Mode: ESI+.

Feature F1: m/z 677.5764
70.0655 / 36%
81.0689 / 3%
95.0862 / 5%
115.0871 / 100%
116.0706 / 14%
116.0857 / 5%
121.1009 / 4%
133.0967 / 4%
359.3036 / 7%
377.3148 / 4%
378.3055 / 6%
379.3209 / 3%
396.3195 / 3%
Tentatively CCCC=CCC=CCCCCCCCC(=O)OC(CCCCCCCCCCC)CCCCCCCC(=O)NC(CCCN)C(=O)O or a related isomer (C41H76N2O5, [M+H]+). RT = 2.7 min.
Annotated peaks: 377.3148 = C23H41N2O2+ | 359.3036 = C23H39N2O+ | 133.0967 = C5H13N2O2+ | 116.0706 = C5H10NO2+ | 115.0871 = C5H11N2O+ | 95.0862 = C7H11+ | 70.0655 = C4H8N+

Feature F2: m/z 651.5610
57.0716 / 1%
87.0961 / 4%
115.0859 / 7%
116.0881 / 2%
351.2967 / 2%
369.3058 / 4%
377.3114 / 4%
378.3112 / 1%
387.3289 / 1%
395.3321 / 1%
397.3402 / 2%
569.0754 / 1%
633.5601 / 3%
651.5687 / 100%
C39H75N2O5+; most likely C39H74N2O5 as [M+H]+. No structure assigned. This scan alone may not settle the call. RT = 2.7 min.
Annotated peaks: 651.5687 = C39H75N2O5+ precursor | 633.5601 = C39H73N2O4+ | 397.3402 = C23H45N2O3+ | 351.2967 = C21H39N2O2+ | 115.0859 = C5H11N2O+
Candidates for C39H74N2O5 [M+H]+, with the chance of each: CCCCCCCCC=CCCCCCCCC(=O)OC(CCCCCCCCCCCCC)CC(=O)NC(CCCN)C(=O)O (in silico), p=11% | CCCCCCCCC=CCCCCCCCC(=O)OC(CCCCCCCC)CCCCCCC(=O)NC(CCCN)C(=O)O, p=7% | CCCCCCC=CCCCCCCCC(=O)OC(CCCCCCCCC)CCCCCCCC(=O)NC(CCCN)C(=O)O, p=4% | something else, p=78%

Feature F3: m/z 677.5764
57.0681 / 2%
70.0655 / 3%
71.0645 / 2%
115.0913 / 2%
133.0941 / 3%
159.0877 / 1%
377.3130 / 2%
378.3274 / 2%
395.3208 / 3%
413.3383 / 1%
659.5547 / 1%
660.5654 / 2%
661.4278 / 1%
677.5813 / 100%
Composition C41H77N2O5+; not identified further. This scan alone may not settle the call. RT = 2.7 min

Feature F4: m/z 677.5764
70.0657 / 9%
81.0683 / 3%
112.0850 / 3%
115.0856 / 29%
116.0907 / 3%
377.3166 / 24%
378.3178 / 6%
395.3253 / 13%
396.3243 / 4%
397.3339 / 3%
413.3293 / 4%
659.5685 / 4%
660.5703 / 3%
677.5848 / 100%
Tentatively CCCCCCCCC=CCCCCCCCC(=O)OC(C=CCCCCCCCC)CCCCCCC(=O)NC(CCCN)C(=O)O or a related isomer (C41H76N2O5, [M+H]+). This scan alone may not settle the call. RT = 2.7 min.
Annotated peaks: 677.5848 = C41H77N2O5+ precursor | 659.5685 = C41H75N2O4+ | 397.3339 = C24H45O4+ | 395.3253 = C23H43N2O3+ | 377.3166 = C23H41N2O2+ | 115.0856 = C5H11N2O+ | 81.0683 = C6H9+ | 70.0657 = C4H8N+
Candidates for C41H76N2O5 [M+H]+, with the chance of each: CCCCCCCCC=CCCCCCCCC(=O)OC(C=CCCCCCCCC)CCCCCCC(=O)NC(CCCN)C(=O)O, p=27% | something else, p=73%

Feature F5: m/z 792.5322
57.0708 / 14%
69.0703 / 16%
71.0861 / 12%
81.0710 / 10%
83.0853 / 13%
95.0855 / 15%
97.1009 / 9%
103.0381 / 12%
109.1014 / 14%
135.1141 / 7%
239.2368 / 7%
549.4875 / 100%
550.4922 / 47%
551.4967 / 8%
By mass alone: 109.1014 C8H13+, 103.0381 C4H7O3+, 97.1009 C7H13+, 95.0855 C7H11+, 83.0853 C6H11+, 81.0710 C6H9+, 71.0861 C5H11+, 69.0703 C5H9+, 57.0708 C4H9+. No confident formula. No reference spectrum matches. RT = 2.7 min

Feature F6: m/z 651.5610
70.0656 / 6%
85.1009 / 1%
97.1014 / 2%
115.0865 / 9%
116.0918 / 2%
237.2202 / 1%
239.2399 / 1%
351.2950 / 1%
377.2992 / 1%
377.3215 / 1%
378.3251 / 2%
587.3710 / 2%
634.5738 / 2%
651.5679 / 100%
C39H75N2O5+; most likely C39H74N2O5 as [M+H]+. No structure assigned. This scan alone may not settle the call. RT = 2.8 min.
Annotated peaks: 651.5679 = C39H75N2O5+ precursor | 377.3215 = C21H45O5+ | 377.2992 = C19H41N2O5+ | 237.2202 = C16H29O+ | 115.0865 = C5H11N2O+ | 97.1014 = C7H13+ | 85.1009 = C6H13+ | 70.0656 = C4H8N+
Candidates for C39H74N2O5 [M+H]+, with the chance of each: CCCCCCCCC=CCCCCCCCC(=O)OC(CCCCCCCCCCCCC)CC(=O)NC(CCCN)C(=O)O (in silico), p=11% | CCCCCCCCC=CCCCCCCCC(=O)OC(CCCCCCCC)CCCCCCC(=O)NC(CCCN)C(=O)O, p=7% | CCCCCCC=CCCCCCCCC(=O)OC(CCCCCCCCC)CCCCCCCC(=O)NC(CCCN)C(=O)O, p=4% | something else, p=78%

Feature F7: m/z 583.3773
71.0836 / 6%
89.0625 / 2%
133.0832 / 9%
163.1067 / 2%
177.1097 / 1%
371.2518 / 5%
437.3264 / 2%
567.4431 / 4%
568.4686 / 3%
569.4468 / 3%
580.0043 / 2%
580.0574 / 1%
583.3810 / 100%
Composition C30H56NaO9+; not identified further. This scan alone may not settle the call. RT = 2.8 min

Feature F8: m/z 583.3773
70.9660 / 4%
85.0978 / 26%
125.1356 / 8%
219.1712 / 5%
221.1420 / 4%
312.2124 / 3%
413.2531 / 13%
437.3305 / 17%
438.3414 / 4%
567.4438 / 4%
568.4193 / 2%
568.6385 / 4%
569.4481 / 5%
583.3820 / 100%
Composition C30H56NaO9+; not identified further. This scan alone may not settle the call. RT = 2.8 min

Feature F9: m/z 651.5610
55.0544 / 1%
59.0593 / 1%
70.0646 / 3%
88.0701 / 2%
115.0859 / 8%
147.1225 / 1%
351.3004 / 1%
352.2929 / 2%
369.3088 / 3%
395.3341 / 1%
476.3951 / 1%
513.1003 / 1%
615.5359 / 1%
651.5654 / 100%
C39H75N2O5+; most likely C39H74N2O5 as [M+H]+. No structure assigned. Class: Carboxylic acids and derivatives. This scan alone may not settle the call. RT = 2.8 min.
Annotated peaks: 651.5654 = C39H75N2O5+ precursor | 369.3088 = C21H41N2O3+ | 115.0859 = C5H11N2O+ | 70.0646 = C4H8N+ | 59.0593 = C2H7N2+ | 55.0544 = C4H7+
Candidates for C39H74N2O5 [M+H]+, with the chance of each: CCCCCCC=CCCCCCCCC(CC(=O)NC(CCCN)C(=O)O)OC(=O)CCCCCCCCCCCCCCC (in silico), p=9% | CCCCCCCCC=CC(CCCCCCC(=O)NC(CCCN)C(=O)O)OC(=O)CCCCCCCCCCCCCCC, p=5% | something else, p=86%

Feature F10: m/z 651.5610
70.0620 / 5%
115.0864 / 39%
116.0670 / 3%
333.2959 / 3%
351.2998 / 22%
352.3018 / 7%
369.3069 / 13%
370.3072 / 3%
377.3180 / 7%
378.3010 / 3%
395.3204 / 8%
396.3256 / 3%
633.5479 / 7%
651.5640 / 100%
C39H75N2O5+; most likely C39H74N2O5 as [M+H]+. No structure assigned. RT = 2.8 min.
Annotated peaks: 651.5640 = C39H75N2O5+ precursor | 378.3010 = C23H40NO3+ | 377.3180 = C23H41N2O2+ | 369.3069 = C21H41N2O3+ | 351.2998 = C21H39N2O2+ | 333.2959 = C19H41O4+ | 115.0864 = C5H11N2O+
Candidates for C39H74N2O5 [M+H]+, with the chance of each: CCCCCCCCC=CCCCCCCCC(=O)OC(CCCCCCCC)CCCCCCC(=O)NC(CCCN)C(=O)O, p=17% | CCCCCCCCC=CCCCCCCCC(=O)OC(CCCCCCCCCCCCC)CC(=O)NC(CCCN)C(=O)O (in silico), p=15% | something else, p=68%

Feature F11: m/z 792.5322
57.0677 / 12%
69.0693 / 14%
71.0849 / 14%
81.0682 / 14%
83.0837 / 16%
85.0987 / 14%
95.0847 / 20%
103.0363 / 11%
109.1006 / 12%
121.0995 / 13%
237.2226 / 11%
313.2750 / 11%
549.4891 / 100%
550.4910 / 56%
By mass alone: 83.0837 C6H11+, 71.0849 C5H11+, 69.0693 C5H9+. No confident formula. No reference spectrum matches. RT = 2.8 min

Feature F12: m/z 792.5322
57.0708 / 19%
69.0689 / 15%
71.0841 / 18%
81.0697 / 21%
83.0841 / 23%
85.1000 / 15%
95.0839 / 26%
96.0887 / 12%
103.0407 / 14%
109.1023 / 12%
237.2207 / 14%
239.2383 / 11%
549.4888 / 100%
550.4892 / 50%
By mass alone: 109.1023 C8H13+, 85.1000 C6H13+, 83.0841 C6H11+, 81.0697 C6H9+, 71.0841 C5H11+, 69.0689 C5H9+, 57.0708 C4H9+. No confident formula. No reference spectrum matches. RT = 2.9 min

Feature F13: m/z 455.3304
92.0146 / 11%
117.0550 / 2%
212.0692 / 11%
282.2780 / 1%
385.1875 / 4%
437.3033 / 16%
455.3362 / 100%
Ion formula probably C24H48NaO6+. This scan alone may not settle the call. RT = 2.9 min

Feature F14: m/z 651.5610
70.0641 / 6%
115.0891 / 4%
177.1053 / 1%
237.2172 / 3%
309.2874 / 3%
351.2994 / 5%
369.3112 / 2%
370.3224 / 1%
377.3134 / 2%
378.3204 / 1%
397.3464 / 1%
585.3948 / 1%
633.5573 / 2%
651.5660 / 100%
C39H75N2O5+; most likely C39H74N2O5 as [M+H]+. No structure assigned. Class: Carboxylic acids and derivatives. This scan alone may not settle the call. RT = 2.9 min.
Annotated peaks: 651.5660 = C39H75N2O5+ precursor | 633.5573 = C39H73N2O4+ | 378.3204 = C20H44NO5+ | 377.3134 = C23H41N2O2+ | 369.3112 = C21H41N2O3+ | 351.2994 = C21H39N2O2+ | 309.2874 = C19H37N2O+ | 70.0641 = C4H8N+
Candidates for C39H74N2O5 [M+H]+, with the chance of each: CCCCCCC=CCCCCCCCC(CC(=O)NC(CCCN)C(=O)O)OC(=O)CCCCCCCCCCCCCCC (in silico), p=9% | CCCCCCCCC=CC(CCCCCCC(=O)NC(CCCN)C(=O)O)OC(=O)CCCCCCCCCCCCCCC, p=5% | something else, p=86%

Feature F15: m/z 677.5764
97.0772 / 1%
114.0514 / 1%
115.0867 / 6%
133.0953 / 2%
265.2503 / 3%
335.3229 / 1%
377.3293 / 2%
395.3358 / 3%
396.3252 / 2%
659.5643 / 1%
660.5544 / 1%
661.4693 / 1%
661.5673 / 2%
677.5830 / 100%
Tentatively CCCC=CCC=CCCCCCCCC(=O)OC(CCCCCCCCCCC)CCCCCCCC(=O)NC(CCCN)C(=O)O or a related isomer (C41H76N2O5, [M+H]+). This scan alone may not settle the call. RT = 2.9 min.
Annotated peaks: 677.5830 = C41H77N2O5+ precursor | 660.5544 = C41H74NO5+ | 659.5643 = C41H75N2O4+ | 265.2503 = C18H33O+ | 133.0953 = C5H13N2O2+ | 115.0867 = C5H11N2O+ | 97.0772 = C5H9N2+

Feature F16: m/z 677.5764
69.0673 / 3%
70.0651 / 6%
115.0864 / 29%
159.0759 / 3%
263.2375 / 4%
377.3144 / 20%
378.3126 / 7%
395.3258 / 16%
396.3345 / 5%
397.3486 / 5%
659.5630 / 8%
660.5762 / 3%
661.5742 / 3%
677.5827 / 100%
Tentatively CCCCCCCCC=CCCCCCCCC(=O)OC(C=CCCCCCCCC)CCCCCCC(=O)NC(CCCN)C(=O)O or a related isomer (C41H76N2O5, [M+H]+). RT = 2.9 min.
Annotated peaks: 677.5827 = C41H77N2O5+ precursor | 395.3258 = C23H43N2O3+ | 377.3144 = C23H41N2O2+ | 263.2375 = C18H31O+ | 159.0759 = C6H11N2O3+ | 115.0864 = C5H11N2O+ | 70.0651 = C4H8N+
Candidates for C41H76N2O5 [M+H]+, with the chance of each: CCCCCCCCC=CCCCCCCCC(=O)OC(C=CCCCCCCCC)CCCCCCC(=O)NC(CCCN)C(=O)O, p=33% | something else, p=67%

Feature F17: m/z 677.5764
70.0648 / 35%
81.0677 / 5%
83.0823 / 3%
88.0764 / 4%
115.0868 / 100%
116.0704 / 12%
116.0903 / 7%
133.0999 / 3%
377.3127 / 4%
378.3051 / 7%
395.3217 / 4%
Tentatively CCCC=CCC=CCCCCCCCC(=O)OC(CCCCCCCCCCC)CCCCCCCC(=O)NC(CCCN)C(=O)O or a related isomer (C41H76N2O5, [M+H]+). RT = 2.9 min.
Annotated peaks: 395.3217 = C23H43N2O3+ | 116.0704 = C5H10NO2+ | 115.0868 = C5H11N2O+ | 70.0648 = C4H8N+

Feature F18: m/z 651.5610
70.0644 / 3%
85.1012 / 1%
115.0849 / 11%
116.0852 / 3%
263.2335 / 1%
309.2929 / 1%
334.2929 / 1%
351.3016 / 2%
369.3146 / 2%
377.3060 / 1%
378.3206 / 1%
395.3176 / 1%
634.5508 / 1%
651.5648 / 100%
C39H75N2O5+; most likely C39H74N2O5 as [M+H]+. No structure assigned. Class: Carboxylic acids and derivatives. This scan alone may not settle the call. RT = 2.9 min.
Annotated peaks: 651.5648 = C39H75N2O5+ precursor | 395.3176 = C24H43O4+ | 378.3206 = C20H44NO5+ | 377.3060 = C24H41O3+ | 334.2929 = C18H40NO4+ | 115.0849 = C5H11N2O+ | 85.1012 = C6H13+ | 70.0644 = C4H8N+
Candidates for C39H74N2O5 [M+H]+, with the chance of each: CCCCCCC=CCCCCCCCC(CC(=O)NC(CCCN)C(=O)O)OC(=O)CCCCCCCCCCCCCCC (in silico), p=10% | CCCCCCCCC=CC(CCCCCCC(=O)NC(CCCN)C(=O)O)OC(=O)CCCCCCCCCCCCCCC, p=5% | something else, p=85%

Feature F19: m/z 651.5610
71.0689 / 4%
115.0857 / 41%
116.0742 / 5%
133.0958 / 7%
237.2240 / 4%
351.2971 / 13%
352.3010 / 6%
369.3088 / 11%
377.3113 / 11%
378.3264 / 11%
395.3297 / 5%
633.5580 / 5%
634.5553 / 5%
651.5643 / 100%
C39H75N2O5+; most likely C39H74N2O5 as [M+H]+. No structure assigned. This scan alone may not settle the call. RT = 2.9 min.
Annotated peaks: 651.5643 = C39H75N2O5+ precursor | 633.5580 = C39H73N2O4+ | 369.3088 = C21H41N2O3+ | 352.3010 = C25H38N+ | 351.2971 = C21H39N2O2+ | 133.0958 = C5H13N2O2+ | 115.0857 = C5H11N2O+
Candidates for C39H74N2O5 [M+H]+, with the chance of each: CCCCCCC=CCCCCCCCC(CC(=O)NC(CCCN)C(=O)O)OC(=O)CCCCCCCCCCCCCCC (in silico), p=9% | CCCCCCCCC=CC(CCCCCCC(=O)NC(CCCN)C(=O)O)OC(=O)CCCCCCCCCCCCCCC, p=5% | something else, p=86%

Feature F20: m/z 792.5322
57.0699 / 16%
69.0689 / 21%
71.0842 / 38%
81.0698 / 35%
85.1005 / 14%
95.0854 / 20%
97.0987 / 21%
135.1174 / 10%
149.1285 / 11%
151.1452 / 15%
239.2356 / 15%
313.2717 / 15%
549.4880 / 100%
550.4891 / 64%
By mass alone: 135.1174 C10H15+, 95.0854 C7H11+, 85.1005 C6H13+, 81.0698 C6H9+, 71.0842 C5H11+, 69.0689 C5H9+, 57.0699 C4H9+. No confident formula. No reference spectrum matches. RT = 2.9 min

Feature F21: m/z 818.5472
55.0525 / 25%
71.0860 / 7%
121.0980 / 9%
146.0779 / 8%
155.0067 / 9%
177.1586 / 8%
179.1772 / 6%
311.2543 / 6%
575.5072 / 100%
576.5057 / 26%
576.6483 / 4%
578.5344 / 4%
By mass alone: 71.0860 C5H11+, 55.0525 C4H7+. No confident formula. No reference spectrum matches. RT = 2.9 min

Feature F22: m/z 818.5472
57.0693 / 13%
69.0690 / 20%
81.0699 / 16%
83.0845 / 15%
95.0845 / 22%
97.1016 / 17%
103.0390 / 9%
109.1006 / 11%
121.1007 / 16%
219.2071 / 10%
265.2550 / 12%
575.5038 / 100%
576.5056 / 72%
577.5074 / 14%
By mass alone: 97.1016 C7H13+, 83.0845 C6H11+, 81.0699 C6H9+, 69.0690 C5H9+, 57.0693 C4H9+. No confident formula. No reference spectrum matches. RT = 2.9 min

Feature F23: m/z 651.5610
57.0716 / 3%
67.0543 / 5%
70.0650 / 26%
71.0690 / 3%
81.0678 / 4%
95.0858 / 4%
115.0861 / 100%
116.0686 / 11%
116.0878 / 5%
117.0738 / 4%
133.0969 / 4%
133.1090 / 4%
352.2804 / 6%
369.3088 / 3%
Tentatively CCCCCCCCC=CCCCCCCCCCCCC(=O)OC(CCCCC)CCCCCC(=O)NC(CCCN)C(=O)O or a related isomer (C39H74N2O5, [M+H]+). Class: Carboxylic acids and derivatives. RT = 3.0 min.
Annotated peaks: 352.2804 = C21H38NO3+ | 133.0969 = C5H13N2O2+ | 116.0686 = C5H10NO2+ | 115.0861 = C5H11N2O+ | 95.0858 = C7H11+ | 70.0650 = C4H8N+ | 67.0543 = C5H7+

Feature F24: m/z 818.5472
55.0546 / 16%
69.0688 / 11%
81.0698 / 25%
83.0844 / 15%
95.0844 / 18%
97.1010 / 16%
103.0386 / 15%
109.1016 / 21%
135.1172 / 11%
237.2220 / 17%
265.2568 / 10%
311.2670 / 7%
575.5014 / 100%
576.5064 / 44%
By mass alone: 135.1172 C10H15+, 109.1016 C8H13+, 103.0386 C4H7O3+, 97.1010 C7H13+, 83.0844 C6H11+, 81.0698 C6H9+, 69.0688 C5H9+, 55.0546 C4H7+. No confident formula. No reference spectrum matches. RT = 3.0 min

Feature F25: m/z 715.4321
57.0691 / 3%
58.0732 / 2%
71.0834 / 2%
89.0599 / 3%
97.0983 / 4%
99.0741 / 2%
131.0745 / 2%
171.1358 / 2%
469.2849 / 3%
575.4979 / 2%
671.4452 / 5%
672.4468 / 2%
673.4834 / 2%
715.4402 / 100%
Losses from the precursor: CO2 to 671.4452. By mass alone: 89.0599 C4H9O2+, 57.0691 C4H9+. Possible markers: 89.0599 (polyethylene glycol unit). No confident formula. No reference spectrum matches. RT = 3.0 min

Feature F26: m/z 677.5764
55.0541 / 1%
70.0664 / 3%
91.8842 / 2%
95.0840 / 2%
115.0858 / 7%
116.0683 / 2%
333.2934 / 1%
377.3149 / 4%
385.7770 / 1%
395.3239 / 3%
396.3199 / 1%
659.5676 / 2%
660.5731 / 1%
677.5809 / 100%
Tentatively CCCCCCCCC=CCCCCCCCC(=O)OC(C=CCCCCCCCC)CCCCCCC(=O)NC(CCCN)C(=O)O or a related isomer (C41H76N2O5, [M+H]+). RT = 3.0 min.
Annotated peaks: 677.5809 = C41H77N2O5+ precursor | 659.5676 = C41H75N2O4+ | 395.3239 = C23H43N2O3+ | 377.3149 = C23H41N2O2+ | 115.0858 = C5H11N2O+ | 95.0840 = C7H11+ | 70.0664 = C4H8N+ | 55.0541 = C4H7+
Candidates for C41H76N2O5 [M+H]+, with the chance of each: CCCCCCCCC=CCCCCCCCC(=O)OC(C=CCCCCCCCC)CCCCCCC(=O)NC(CCCN)C(=O)O, p=33% | something else, p=67%

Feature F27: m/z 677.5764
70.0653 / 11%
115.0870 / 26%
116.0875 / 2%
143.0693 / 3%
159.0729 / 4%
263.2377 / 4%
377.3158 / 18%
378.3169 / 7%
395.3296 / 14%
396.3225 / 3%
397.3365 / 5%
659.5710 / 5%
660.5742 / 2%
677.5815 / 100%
Tentatively CCCCCCCCC=CCCCCCCCC(=O)OC(C=CCCCCCCCC)CCCCCCC(=O)NC(CCCN)C(=O)O or a related isomer (C41H76N2O5, [M+H]+). This scan alone may not settle the call. RT = 3.0 min.
Annotated peaks: 677.5815 = C41H77N2O5+ precursor | 659.5710 = C41H75N2O4+ | 395.3296 = C23H43N2O3+ | 377.3158 = C23H41N2O2+ | 263.2377 = C18H31O+ | 143.0693 = C7H11O3+ | 115.0870 = C5H11N2O+ | 70.0653 = C4H8N+
Candidates for C41H76N2O5 [M+H]+, with the chance of each: CCCCCCCCC=CCCCCCCCC(=O)OC(C=CCCCCCCCC)CCCCCCC(=O)NC(CCCN)C(=O)O, p=27% | something else, p=73%

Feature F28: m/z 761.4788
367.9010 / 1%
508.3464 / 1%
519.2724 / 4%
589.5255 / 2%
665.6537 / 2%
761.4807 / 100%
Ion formula probably C41H70NaO11+. Another ion of the same compound would help confirm this. RT = 3.1 min.
Annotated peaks: 761.4807 = C41H70NaO11+ precursor | 519.2724 = C23H44NaO11+

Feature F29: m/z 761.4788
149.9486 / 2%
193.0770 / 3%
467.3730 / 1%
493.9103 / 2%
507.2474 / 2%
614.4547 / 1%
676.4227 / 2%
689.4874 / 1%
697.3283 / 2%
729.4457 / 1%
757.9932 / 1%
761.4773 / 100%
Ion formula probably C41H70NaO11+. Another ion of the same compound would help confirm this. RT = 3.1 min

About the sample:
Organism or sample type: Antarctic bacteria
Instrument: Agilent QTOF
Medium: CGA
Treatment: sodium nitroprusside (SNP)
Dataset: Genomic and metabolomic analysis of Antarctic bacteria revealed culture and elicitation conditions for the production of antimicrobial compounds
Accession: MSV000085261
